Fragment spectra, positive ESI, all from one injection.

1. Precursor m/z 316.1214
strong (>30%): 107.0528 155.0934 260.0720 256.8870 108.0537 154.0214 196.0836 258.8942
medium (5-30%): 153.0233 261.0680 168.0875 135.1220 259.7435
Best ion formula, uncertain: C17H19ClN3O+. This scan alone may not settle the call. Much of the strong signal is not assigned to this ion. Eluted at 128 s.

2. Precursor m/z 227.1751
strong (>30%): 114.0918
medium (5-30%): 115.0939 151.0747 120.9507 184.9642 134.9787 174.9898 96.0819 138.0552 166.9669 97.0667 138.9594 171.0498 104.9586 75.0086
Best ion formula, uncertain: C12H23N2O2+. Estimated probability 0.63. Eluted at 154 s.
Peak assignments: 114.0918 C6H12NO+; 96.0819 C6H10N+

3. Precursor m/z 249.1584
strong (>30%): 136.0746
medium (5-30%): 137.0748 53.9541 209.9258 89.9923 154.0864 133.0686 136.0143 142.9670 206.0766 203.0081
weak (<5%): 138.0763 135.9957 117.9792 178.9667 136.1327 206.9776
Ion formula C12H22N2NaO2+; adduct and structure open. This scan alone may not settle the call. Estimated probability 0.95. Eluted at 156 s.
Peak assignments: 154.0864 C8H12NO2+ (C4H10NNa lost)

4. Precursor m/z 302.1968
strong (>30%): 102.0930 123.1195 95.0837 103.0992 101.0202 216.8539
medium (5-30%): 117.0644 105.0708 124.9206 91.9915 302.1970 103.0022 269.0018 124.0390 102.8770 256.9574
Ion formula C15H28NO5+; adduct and structure open. This scan alone may not settle the call. Eluted at 163 s.

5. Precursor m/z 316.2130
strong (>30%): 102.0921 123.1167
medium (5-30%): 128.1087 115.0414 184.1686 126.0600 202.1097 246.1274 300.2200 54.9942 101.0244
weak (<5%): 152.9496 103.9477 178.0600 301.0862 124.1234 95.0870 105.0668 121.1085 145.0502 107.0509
Ion C16H30NO5+, likely [M+H]+ of C16H29NO5; structure open. Estimated probability 0.86. Eluted at 178 s.
Ranked candidates for C16H29NO5 [M+H]+: COC(=O)CCC(=O)OCCN1C(C)(C)CC(O)CC1(C)C 11%; CC1(C)CC(OC(=O)CCCC(=O)O)CC(C)(C)N1CCO (in silico) 3%; COC(=O)CCC(=O)OC1CC(C)(C)N(CCO)C(C)(C)C1 (in silico) 3%; none of these 83%
Peak assignments: 184.1686 C11H22NO+; 145.0502 C6H9O4+; 123.1167 C9H15+; 102.0921 C5H12NO+; 101.0244 C4H5O3+; 95.0870 C7H11+

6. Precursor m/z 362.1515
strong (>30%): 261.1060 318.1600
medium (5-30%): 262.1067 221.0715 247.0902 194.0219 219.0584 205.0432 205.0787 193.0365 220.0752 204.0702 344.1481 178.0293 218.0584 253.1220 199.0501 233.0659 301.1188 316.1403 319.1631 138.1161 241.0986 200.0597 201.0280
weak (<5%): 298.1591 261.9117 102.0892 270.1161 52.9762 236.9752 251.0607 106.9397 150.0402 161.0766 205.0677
[M+H]+ of C18H20FN3O4, probably Levofloxacin, CC1COc2c(N3CCN(C)CC3)c(F)cc3c(=O)c(C(=O)O)cn1c23. Eluted at 186 s.

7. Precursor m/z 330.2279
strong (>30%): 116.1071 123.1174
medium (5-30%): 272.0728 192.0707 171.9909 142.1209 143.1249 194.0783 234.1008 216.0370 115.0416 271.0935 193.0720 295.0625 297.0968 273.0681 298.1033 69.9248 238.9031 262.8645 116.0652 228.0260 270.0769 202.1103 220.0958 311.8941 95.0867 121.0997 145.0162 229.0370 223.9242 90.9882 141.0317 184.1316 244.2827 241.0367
Ion C17H32NO5+, likely [M+H]+ of C17H31NO5; structure open. This scan alone may not settle the call. Estimated probability 0.81. Eluted at 188 s.
Peak assignments: 184.1316 C10H18NO2+; 142.1209 C8H16NO+; 123.1174 C9H15+; 121.0997 C9H13+; 116.1071 C6H14NO+; 95.0867 C7H11+

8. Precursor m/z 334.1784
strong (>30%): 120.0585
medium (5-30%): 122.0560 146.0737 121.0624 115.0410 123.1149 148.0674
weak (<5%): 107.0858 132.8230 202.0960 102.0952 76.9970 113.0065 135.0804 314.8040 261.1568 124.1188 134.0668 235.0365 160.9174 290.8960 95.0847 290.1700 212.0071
Tentatively Adiphenine, CCN(CC)CCOC(=O)C(c1ccccc1)c1ccccc1 (C20H25NO2, [M+Na]+). This ion alone may not settle the call. Estimated probability 0.55. Eluted at 192 s.
Peak assignments: 122.0560 C5H9NNaO+; 107.0858 C8H11+

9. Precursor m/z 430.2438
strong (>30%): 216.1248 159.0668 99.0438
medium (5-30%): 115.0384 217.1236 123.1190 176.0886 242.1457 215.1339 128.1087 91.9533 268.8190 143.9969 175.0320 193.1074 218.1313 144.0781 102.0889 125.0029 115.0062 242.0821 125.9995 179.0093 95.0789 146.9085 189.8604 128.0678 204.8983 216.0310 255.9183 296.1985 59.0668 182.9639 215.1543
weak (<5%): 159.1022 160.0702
[M+H]+ of C21H35NO8, probably COC(=O)CCC(=O)OCCN1C(C)(C)CC(OC(=O)CCC(=O)OC)CC1(C)C. This scan alone may not settle the call. Estimated probability 0.72. Eluted at 204 s.
Ranked candidates for C21H35NO8 [M+H]+: COC(=O)CCC(=O)OCCN1C(C)(C)CC(OC(=O)CCC(=O)OC)CC1(C)C 72%; none of these 28%
Peak assignments: 296.1985 C20H26NO+; 217.1236 C14H17O2+; 216.1248 C10H18NO4+; 216.0310 C11H6NO4+; 193.1074 C8H17O5+; 159.1022 C8H15O3+; 115.0384 C5H7O3+ (piece *C(=O)CCC(=O)OC); 99.0438 C5H7O2+

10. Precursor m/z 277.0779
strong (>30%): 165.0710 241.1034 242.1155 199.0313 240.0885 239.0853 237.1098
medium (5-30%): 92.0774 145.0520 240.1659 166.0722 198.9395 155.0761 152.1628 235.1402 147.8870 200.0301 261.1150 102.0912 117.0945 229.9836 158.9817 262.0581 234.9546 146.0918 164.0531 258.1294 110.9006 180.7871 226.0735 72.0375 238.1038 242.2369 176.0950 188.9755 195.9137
Best ion formula, uncertain: C19H14Cl+. Much of the strong signal is not assigned to this ion. Eluted at 261 s.

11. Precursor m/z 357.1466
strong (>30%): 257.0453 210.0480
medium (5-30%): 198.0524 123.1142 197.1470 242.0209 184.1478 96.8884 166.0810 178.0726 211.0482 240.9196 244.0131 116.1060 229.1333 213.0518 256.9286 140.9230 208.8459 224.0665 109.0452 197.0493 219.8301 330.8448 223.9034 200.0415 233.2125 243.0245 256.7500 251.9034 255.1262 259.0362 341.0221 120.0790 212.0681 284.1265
Tentatively Methiothepin, CSc1ccc2c(c1)C(N1CCN(C)CC1)Cc1ccccc1S2 (C20H24N2S2, [M+H]+). Likely class: Benzothiazepines. Estimated probability 0.61. Eluted at 269 s.
Ranked candidates for C20H24N2S2 [M+H]+: Methiothepin, CSc1ccc2c(c1)C(N1CCN(C)CC1)Cc1ccccc1S2 61%; CSc1ccc2c(c1)Sc1ccccc1CC2N1CCN(C)CC1 6%; CSc1ccc2c(c1)CC(N1CCN(C)CC1)c1ccccc1S2 4%; CSc1ccc2c(c1)C(N1CCNC(C)C1)Cc1ccccc1S2 3%; CSc1cccc2c1Sc1ccccc1CC2N1CCN(C)CC1 3%; none of these 23%
Peak assignments: 259.0362 C13H11N2S2+ (C7H14 lost); 257.0453 C15H13S2+; 213.0518 C9H13N2S2+; 178.0726 C7H16NS2+; 120.0790 C8H10N+

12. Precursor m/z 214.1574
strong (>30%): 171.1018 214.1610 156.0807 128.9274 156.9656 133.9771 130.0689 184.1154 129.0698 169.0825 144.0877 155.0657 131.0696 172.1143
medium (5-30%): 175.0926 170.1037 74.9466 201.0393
Best ion formula, uncertain: C15H20N+. This scan alone may not settle the call. Much of the strong signal is not assigned to this ion. Eluted at 270 s.

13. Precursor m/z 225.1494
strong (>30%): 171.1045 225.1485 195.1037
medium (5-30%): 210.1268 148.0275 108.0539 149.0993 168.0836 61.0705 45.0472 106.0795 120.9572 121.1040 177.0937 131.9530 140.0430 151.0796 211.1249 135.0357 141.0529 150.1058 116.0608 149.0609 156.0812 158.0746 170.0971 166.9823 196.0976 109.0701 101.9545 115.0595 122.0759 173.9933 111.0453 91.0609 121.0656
Best ion formula, uncertain: C13H21O3+. This scan alone may not settle the call. Much of the strong signal is not assigned to this ion. Eluted at 282 s.

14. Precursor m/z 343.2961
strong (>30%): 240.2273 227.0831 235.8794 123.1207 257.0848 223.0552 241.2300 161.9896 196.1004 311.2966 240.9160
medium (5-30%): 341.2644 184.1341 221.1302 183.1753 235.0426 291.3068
Best ion formula, uncertain: C19H39N2O3+. Much of the strong signal is not assigned to this ion. Eluted at 283 s.

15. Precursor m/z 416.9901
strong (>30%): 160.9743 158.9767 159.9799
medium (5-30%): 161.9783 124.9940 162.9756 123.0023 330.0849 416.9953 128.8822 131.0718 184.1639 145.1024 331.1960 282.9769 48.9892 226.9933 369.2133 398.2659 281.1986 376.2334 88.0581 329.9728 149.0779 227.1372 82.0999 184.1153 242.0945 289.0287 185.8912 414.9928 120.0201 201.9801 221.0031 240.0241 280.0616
Likely inorganic or metal-containing ion. This scan alone may not settle the call. Estimated probability 0.65. Eluted at 295 s.

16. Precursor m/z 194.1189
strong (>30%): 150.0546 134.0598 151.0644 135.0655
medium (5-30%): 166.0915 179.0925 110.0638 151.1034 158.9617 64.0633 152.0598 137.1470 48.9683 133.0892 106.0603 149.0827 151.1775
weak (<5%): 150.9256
Tentatively Ethyl 4-(dimethylamino)benzoate, CCOC(=O)c1ccc(N(C)C)cc1 (C11H15NO2, [M+H]+). Much of the strong signal is not assigned to this ion. Eluted at 306 s.

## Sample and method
Acquired on: maXis
Sample metadata: extract: methanol; run type: standard; dose: 10 µM
Dataset: NIH Pharmacologically Active Library
